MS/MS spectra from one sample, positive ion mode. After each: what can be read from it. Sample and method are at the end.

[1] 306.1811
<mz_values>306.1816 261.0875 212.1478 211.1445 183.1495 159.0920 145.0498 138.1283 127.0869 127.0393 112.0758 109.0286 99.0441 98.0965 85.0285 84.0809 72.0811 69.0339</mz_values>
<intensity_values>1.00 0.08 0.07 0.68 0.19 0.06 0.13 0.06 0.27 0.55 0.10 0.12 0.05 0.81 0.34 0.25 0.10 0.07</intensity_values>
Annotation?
Candidate ion formulas, none certain: C16H24N3O3+ 0.57. Assuming C16H24N3O3+: fragments: 211.1445 C11H19N2O2+, 183.1495 C10H19N2O+, 159.0920 C10H11N2+, 138.1283 C9H16N+, 127.0869 C6H11N2O+, 127.0393 C6H7O3+, 112.0758 C6H10NO+, 109.0286 C6H5O2+, 99.0441 C5H7O2+, 98.0965 C6H12N+, 85.0285 C4H5O2+, 84.0809 C5H10N+, 72.0811 C4H10N+, 69.0339 C4H5O+. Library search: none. RT 0.7 min.

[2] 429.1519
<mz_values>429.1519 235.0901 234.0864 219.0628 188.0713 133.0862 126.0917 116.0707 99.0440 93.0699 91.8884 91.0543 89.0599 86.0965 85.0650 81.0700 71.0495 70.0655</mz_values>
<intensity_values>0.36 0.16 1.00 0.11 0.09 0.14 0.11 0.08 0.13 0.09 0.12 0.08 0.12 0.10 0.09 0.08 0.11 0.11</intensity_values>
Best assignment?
Low-mass fragments fit 133.0862 C6H13O3+, 126.0917 C7H12NO+, 116.0707 C5H10NO2+, 99.0440 C5H7O2+, 93.0699 C7H9+, 91.0543 C7H7+, 89.0599 C4H9O2+, 86.0965 C5H12N+, 85.0650 C5H9O+, 81.0700 C6H9+, 71.0495 C4H7O+, 70.0655 C4H8N+. No confident formula. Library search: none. RT 3.3 min.

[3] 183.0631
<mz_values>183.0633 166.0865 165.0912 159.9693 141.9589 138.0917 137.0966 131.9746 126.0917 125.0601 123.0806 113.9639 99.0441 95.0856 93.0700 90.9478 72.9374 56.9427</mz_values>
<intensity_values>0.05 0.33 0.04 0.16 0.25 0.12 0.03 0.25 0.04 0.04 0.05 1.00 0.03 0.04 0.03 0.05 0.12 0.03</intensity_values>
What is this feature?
Tentative composition C7H12NaO4+. Much of the strong signal is not assigned to this ion. RT 2.0 min.

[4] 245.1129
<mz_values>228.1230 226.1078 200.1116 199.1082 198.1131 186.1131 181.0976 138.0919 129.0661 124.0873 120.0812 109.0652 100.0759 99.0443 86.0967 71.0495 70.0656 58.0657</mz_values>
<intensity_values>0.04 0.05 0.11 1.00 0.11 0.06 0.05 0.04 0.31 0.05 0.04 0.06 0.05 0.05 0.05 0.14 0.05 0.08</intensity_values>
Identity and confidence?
Precursor loses CH2O2 to 199.1082. Candidate ion formulas, none certain: C10H17N2O5+ 0.86. Top candidate: [M+H]+ of C10H16N2O5. Assuming C10H17N2O5+: main product ions: 199.1082 C9H15N2O3+, 186.1131 C9H16NO3+, 181.0976 C9H13N2O2+, 138.0919 C8H12NO+, 129.0661 C5H9N2O2+, 109.0652 C7H9O+, 100.0759 C5H10NO+, 99.0443 C5H7O2+, 86.0967 C5H12N+, 71.0495 C4H7O+, 70.0656 C4H8N+, 58.0657 C3H8N+. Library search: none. RT 1.2 min.

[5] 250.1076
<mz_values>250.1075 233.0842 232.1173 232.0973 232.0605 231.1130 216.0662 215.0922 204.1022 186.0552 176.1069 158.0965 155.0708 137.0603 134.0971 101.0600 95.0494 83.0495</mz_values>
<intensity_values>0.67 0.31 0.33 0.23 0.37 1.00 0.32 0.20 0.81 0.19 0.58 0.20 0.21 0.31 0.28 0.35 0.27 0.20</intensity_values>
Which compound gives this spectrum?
Likely formula C13H15NO4 ([M+H]+, ion C13H16NO4+). Estimated probability 0.81. RT 1.2 min.
Annotated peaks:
83.0495 = C5H7O+
95.0494 = C6H7O+
101.0600 = C5H9O2+
134.0971 = C9H12N+
137.0603 = C8H9O2+
155.0708 = C8H11O3+
158.0965 = C11H12N+
176.1069 = C11H14NO+
186.0552 = C11H8NO2+
204.1022 = C12H14NO2+
216.0662 = C12H10NO3+
232.0973 = C13H14NO3+
250.1075 = precursor

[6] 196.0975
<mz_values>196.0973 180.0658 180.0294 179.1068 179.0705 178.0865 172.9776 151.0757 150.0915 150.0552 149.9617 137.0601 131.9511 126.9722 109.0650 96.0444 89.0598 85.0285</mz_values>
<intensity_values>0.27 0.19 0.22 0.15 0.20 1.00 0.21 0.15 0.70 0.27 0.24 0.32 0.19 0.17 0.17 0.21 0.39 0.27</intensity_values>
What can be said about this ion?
Precursor loses NH3 to 179.0705, H2O to 178.0865, CH2O2 to 150.0915, C2H6O to 150.0552. Candidate ion formulas, none certain: C10H14NO3+ 0.74. Top candidate: [M+H]+ of C10H13NO3. Assuming C10H14NO3+: main product ions: 180.0658 C9H10NO3+, 179.0705 C10H11O3+, 178.0865 C10H12NO2+, 151.0757 C9H11O2+, 150.0915 C9H12NO+, 150.0552 C8H8NO2+, 137.0601 C8H9O2+, 109.0650 C7H9O+, 96.0444 C5H6NO+, 89.0598 C4H9O2+, 85.0285 C4H5O2+. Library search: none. RT 1.9 min.

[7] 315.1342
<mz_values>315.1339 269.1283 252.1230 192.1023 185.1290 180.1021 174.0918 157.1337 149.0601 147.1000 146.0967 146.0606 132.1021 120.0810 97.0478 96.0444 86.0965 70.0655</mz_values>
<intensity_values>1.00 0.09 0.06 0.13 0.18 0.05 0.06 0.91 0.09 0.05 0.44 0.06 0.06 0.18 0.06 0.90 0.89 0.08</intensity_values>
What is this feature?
Ion formula C17H19N2O4+; adduct and structure open. Estimated probability 0.94. RT 2.5 min.
Annotated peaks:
70.0655 = C4H8N+
86.0965 = C5H12N+
96.0444 = C5H6NO+
120.0810 = C8H10N+
146.0606 = C9H8NO+
146.0967 = C10H12N+
149.0601 = C9H9O2+
174.0918 = C11H12NO+
180.1021 = C10H14NO2+
192.1023 = C11H14NO2+
269.1283 = C16H17N2O2+
315.1339 = precursor

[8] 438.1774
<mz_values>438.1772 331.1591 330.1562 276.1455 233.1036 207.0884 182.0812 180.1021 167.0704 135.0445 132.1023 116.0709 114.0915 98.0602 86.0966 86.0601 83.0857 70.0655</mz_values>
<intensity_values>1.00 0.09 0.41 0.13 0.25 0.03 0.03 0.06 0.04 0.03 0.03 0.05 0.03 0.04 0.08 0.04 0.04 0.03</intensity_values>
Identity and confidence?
Likely formula C22H23N5O5 ([M+H]+, ion C22H24N5O5+). Estimated probability 0.83. RT 3.3 min.
Structure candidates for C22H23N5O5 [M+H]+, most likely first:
COc1cc2c(N)nc(N3CCN(C(=O)C4COc5ccccc5O4)CC3)nc2cc1O: 38%
COc1cc2nc(N3CCN(C(=O)C4COc5ccccc5O4)CC3)nc(N)c2cc1O: 36%
not listed: 26%
Annotated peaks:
70.0655 = C4H8N+
83.0857 = C6H11+
86.0601 = C4H8NO+
86.0966 = C5H12N+
98.0602 = C5H8NO+
114.0915 = C6H12NO+
116.0709 = C5H10NO2+
132.1023 = C6H14NO2+
135.0445 = C8H7O2+
167.0704 = C9H11O3+
180.1021 = C10H14NO2+
182.0812 = C9H12NO3+
207.0884 = C9H11N4O2+
233.1036 = C11H13N4O2+
276.1455 = C13H18N5O2+
330.1562 = C16H20N5O3+
438.1772 = precursor

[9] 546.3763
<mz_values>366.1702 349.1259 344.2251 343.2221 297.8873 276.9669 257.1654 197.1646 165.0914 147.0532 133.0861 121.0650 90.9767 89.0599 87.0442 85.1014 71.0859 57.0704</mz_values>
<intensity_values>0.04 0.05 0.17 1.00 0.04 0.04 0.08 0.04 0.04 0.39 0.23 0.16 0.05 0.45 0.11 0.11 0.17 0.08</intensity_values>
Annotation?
Low-mass fragments fit 133.0861 C6H13O3+, 121.0650 C8H9O+, 89.0599 C4H9O2+, 87.0442 C4H7O2+, 85.1014 C6H13+, 71.0859 C5H11+, 57.0704 C4H9+. Commonly read as 133.0861 (polyethylene glycol unit), 89.0599 (polyethylene glycol unit), though other structures fit. No confident formula. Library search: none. RT 5.7 min.

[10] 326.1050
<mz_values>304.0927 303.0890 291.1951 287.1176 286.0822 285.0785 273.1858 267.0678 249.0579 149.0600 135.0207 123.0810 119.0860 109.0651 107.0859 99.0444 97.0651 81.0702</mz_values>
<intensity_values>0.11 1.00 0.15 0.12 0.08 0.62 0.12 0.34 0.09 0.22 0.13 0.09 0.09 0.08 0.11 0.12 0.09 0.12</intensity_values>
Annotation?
Low-mass fragments fit 123.0810 C8H11O+, 119.0860 C9H11+, 109.0651 C7H9O+, 107.0859 C8H11+, 99.0444 C5H7O2+, 97.0651 C6H9O+, 81.0702 C6H9+. No confident formula. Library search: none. RT 4.0 min.

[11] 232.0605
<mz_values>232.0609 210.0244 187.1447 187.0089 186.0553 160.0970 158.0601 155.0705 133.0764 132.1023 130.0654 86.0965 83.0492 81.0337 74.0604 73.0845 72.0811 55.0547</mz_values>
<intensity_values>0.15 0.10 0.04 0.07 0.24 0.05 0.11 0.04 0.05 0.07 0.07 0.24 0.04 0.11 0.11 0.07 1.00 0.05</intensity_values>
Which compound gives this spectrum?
Tentative composition C12H10NO4+. RT 1.2 min.

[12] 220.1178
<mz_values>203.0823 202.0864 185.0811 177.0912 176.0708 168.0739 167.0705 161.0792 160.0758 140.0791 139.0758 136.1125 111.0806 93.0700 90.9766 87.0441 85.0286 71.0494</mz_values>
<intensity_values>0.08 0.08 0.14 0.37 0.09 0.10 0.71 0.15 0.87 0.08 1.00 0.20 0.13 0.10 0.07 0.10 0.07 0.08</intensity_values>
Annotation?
Tentative composition C9H18NO5+. This ion alone may not settle the call. Estimated probability 0.87. RT 2.1 min.
Annotated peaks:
71.0494 = C4H7O+
85.0286 = C4H5O2+
87.0441 = C4H7O2+
93.0700 = C7H9+
111.0806 = C7H11O+
139.0758 = C8H11O2+
167.0705 = C9H11O3+
185.0811 = C9H13O4+

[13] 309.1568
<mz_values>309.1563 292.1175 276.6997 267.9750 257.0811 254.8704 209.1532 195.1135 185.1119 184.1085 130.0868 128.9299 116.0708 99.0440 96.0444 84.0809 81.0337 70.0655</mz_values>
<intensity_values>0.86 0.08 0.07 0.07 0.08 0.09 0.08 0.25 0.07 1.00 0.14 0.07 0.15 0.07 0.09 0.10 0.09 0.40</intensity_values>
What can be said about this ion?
Tentative composition C14H21N4O4+. Estimated probability 0.58. RT 1.8 min.
Structure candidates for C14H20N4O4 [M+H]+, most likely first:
O=C1NCC(=O)N2CCCC2C(=O)NCC(=O)N2CCCC12: 16%
O=C1CNC(=O)C2CCCN2C(=O)C2CCCN2C(=O)CN1 (in silico): 8%
not listed: 76%
Annotated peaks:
70.0655 = C4H8N+
81.0337 = C5H5O+
84.0809 = C5H10N+
96.0444 = C5H6NO+
99.0440 = C5H7O2+
116.0708 = C5H10NO2+
130.0868 = C6H12NO2+
184.1085 = C8H14N3O2+
195.1135 = C10H15N2O2+
309.1563 = precursor

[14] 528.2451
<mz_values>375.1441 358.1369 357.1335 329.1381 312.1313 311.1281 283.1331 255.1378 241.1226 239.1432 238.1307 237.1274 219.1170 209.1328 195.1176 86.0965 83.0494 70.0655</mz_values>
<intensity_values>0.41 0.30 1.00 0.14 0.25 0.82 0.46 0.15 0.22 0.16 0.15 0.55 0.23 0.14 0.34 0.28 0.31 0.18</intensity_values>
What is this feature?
Low-mass fragments fit 86.0965 C5H12N+, 83.0494 C5H7O+, 70.0655 C4H8N+. Commonly read as 86.0965 (leucine or isoleucine immonium), 70.0655 (proline immonium), though other structures fit. No confident formula. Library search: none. RT 3.0 min.

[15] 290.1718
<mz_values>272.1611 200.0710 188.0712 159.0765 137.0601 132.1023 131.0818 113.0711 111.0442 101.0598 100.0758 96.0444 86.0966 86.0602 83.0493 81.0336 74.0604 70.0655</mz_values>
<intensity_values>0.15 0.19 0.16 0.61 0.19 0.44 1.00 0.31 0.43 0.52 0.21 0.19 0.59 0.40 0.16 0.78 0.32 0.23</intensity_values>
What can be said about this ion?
Precursor loses H2O to 272.1611. Candidate ion formulas, none certain: C12H24N3O5+ 0.67. Top candidate: [M+H]+ of C12H23N3O5. Assuming C12H24N3O5+: main product ions: 272.1611 C12H22N3O4+, 159.0765 C6H11N2O3+, 137.0601 C8H9O2+, 132.1023 C6H14NO2+, 131.0818 C5H11N2O2+, 113.0711 C5H9N2O+, 111.0442 C6H7O2+, 101.0598 C5H9O2+, 100.0758 C5H10NO+, 96.0444 C5H6NO+, 86.0966 C5H12N+, 86.0602 C4H8NO+, 83.0493 C5H7O+, 81.0336 C5H5O+, 74.0604 C3H8NO+, 70.0655 C4H8N+. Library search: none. RT 0.8 min.

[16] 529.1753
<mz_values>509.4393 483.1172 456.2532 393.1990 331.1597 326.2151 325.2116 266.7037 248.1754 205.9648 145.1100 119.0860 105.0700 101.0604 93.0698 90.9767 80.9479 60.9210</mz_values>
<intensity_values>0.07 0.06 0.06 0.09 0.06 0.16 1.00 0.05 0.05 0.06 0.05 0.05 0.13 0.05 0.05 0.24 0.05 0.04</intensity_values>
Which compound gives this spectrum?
Low-mass fragments fit 119.0860 C9H11+, 105.0700 C8H9+, 101.0604 C5H9O2+, 93.0698 C7H9+. No confident formula. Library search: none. RT 6.8 min.

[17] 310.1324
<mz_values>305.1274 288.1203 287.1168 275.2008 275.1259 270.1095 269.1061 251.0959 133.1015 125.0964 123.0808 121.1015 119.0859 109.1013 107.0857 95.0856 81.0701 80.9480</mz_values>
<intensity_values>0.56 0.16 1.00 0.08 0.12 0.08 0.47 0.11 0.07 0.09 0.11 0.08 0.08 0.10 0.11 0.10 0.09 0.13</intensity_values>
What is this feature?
Low-mass fragments fit 133.1015 C10H13+, 125.0964 C8H13O+, 123.0808 C8H11O+, 121.1015 C9H13+, 119.0859 C9H11+, 109.1013 C8H13+, 107.0857 C8H11+, 95.0856 C7H11+, 81.0701 C6H9+. No confident formula. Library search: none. RT 3.9 min.

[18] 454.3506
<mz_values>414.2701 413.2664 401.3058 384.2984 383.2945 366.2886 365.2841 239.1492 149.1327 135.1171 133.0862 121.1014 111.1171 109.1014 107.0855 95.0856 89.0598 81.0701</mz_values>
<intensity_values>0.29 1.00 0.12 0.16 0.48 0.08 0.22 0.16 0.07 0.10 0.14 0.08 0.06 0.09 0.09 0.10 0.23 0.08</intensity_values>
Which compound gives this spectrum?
Low-mass fragments fit 149.1327 C11H17+, 135.1171 C10H15+, 133.0862 C6H13O3+, 121.1014 C9H13+, 111.1171 C8H15+, 109.1014 C8H13+, 107.0855 C8H11+, 95.0856 C7H11+, 89.0598 C4H9O2+, 81.0701 C6H9+. Commonly read as 89.0598 (polyethylene glycol unit), though other structures fit. No confident formula. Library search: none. RT 4.6 min.

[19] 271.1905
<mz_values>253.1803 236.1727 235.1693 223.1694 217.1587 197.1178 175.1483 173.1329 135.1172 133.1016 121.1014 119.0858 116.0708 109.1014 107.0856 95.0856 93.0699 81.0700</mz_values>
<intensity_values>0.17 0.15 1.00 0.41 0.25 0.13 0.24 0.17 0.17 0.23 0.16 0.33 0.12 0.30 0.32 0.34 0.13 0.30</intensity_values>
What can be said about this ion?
Precursor loses H2O to 253.1803, 2 H2O to 235.1693, 3 H2O to 217.1587. Low-mass fragments fit 135.1172 C10H15+, 121.1014 C9H13+, 109.1014 C8H13+, 107.0856 C8H11+, 95.0856 C7H11+, 93.0699 C7H9+, 81.0700 C6H9+. No confident formula. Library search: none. RT 2.8 min.

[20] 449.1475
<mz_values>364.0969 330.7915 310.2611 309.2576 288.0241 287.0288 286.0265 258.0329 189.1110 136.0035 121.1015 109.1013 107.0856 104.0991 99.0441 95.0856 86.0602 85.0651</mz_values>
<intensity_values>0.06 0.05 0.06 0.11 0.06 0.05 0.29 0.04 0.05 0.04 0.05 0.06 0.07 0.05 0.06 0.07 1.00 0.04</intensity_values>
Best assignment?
Likely formula C22H25ClN2O6 ([M+H]+, ion C22H26ClN2O6+). Estimated probability 0.89. RT 4.2 min.
Structure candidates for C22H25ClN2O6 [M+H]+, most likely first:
CCOC(=O)c1c(COCCNC(C)=O)nc(C)c(C(=O)OC)c1-c1ccccc1Cl (in silico): 20%
not listed: 80%
Annotated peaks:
85.0651 = C5H9O+
86.0602 = C4H8NO+
95.0856 = C7H11+
99.0441 = C5H7O2+
107.0856 = C8H11+
109.1013 = C8H13+
121.1015 = C9H13+
258.0329 = C14H9ClNO2+
286.0265 = C15H9ClNO3+

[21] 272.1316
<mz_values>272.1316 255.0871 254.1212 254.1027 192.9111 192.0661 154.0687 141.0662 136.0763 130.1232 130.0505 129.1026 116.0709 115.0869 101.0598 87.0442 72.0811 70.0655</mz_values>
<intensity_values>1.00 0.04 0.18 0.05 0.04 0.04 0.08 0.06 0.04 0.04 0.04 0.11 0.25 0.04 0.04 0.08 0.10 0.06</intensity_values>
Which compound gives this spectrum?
Tentative composition C13H22NO3S+. Estimated probability 0.59. RT 1.0 min.
Annotated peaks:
70.0655 = C4H8N+
72.0811 = C4H10N+
87.0442 = C4H7O2+
101.0598 = C5H9O2+
116.0709 = C5H10NO2+
130.0505 = C5H8NO3+
130.1232 = C7H16NO+
136.0763 = C8H10NO+
154.0687 = C8H12NS+
254.1212 = C13H20NO2S+
272.1316 = precursor
